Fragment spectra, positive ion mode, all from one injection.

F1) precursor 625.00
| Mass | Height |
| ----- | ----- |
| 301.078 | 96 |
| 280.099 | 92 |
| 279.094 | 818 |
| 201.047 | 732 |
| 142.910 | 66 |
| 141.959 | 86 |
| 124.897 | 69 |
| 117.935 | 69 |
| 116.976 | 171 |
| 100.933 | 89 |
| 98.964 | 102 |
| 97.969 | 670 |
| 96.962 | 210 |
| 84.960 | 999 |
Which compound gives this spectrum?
Reads as inorganic or metal-containing ion. Observed at 10 s.

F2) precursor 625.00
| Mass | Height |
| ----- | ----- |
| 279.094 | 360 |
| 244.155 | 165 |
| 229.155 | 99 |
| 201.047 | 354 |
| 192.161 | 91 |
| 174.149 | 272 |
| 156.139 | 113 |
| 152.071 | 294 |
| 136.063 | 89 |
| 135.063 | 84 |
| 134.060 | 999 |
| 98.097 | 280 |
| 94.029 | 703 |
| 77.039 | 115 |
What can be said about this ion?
Reads as inorganic or metal-containing ion. A better scan would help confirm this. Observed at 44 s.

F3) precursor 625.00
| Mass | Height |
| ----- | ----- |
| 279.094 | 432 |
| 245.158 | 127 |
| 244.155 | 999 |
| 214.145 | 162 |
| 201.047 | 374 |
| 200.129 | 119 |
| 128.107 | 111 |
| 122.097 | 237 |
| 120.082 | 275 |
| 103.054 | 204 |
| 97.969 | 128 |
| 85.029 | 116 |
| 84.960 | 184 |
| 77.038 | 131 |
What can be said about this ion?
Reads as inorganic or metal-containing ion. A better scan would help confirm this. Observed at 112 s.

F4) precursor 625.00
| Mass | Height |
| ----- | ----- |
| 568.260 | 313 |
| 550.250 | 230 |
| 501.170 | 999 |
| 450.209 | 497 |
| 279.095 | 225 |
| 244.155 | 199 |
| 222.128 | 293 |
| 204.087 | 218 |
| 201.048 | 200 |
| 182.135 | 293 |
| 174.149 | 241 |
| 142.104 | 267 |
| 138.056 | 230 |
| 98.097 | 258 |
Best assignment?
Reads as inorganic or metal-containing ion. A better scan would help confirm this. Observed at 137 s.

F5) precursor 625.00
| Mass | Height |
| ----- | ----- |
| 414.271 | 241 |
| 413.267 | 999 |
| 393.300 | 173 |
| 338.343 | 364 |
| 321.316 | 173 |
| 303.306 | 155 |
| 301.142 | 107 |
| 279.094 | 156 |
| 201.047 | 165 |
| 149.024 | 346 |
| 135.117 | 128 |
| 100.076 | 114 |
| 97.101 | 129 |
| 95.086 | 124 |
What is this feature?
Reads as siloxane background ion. A better scan would help confirm this. Observed at 767 s.

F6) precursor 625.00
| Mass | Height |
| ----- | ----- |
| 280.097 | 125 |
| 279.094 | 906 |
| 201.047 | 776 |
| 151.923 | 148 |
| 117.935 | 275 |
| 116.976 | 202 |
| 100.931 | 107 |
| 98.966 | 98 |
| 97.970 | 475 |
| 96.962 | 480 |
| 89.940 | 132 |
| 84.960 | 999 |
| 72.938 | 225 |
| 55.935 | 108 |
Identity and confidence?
Reads as inorganic or metal-containing ion. Observed at 1041 s.

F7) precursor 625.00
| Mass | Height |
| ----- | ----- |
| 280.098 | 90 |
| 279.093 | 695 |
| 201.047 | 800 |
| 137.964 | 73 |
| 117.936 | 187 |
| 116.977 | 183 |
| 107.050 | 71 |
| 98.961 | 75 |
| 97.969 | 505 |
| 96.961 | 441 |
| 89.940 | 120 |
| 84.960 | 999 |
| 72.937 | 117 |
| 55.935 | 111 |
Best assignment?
Reads as inorganic or metal-containing ion. Observed at 1066 s.

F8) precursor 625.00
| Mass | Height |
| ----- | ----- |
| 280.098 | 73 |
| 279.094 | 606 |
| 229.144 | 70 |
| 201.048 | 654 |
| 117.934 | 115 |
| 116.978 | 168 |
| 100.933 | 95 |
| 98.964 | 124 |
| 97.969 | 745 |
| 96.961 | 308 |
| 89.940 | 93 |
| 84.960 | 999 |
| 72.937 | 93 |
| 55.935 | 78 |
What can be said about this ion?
Reads as inorganic or metal-containing ion. Observed at 1108 s.

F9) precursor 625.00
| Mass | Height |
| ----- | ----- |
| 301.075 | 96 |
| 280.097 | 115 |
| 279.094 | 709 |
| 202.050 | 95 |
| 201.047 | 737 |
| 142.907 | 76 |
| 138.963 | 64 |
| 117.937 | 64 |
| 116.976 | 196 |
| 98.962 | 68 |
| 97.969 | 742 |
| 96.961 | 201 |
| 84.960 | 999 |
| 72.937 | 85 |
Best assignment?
Reads as inorganic or metal-containing ion. Observed at 1175 s.

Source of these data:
Source given for the study: cover crops
Setting: hydroponic
Material: root exudate
Method: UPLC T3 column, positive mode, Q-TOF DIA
Data set: CoverCrop RootExudates LCMS/MS DIA
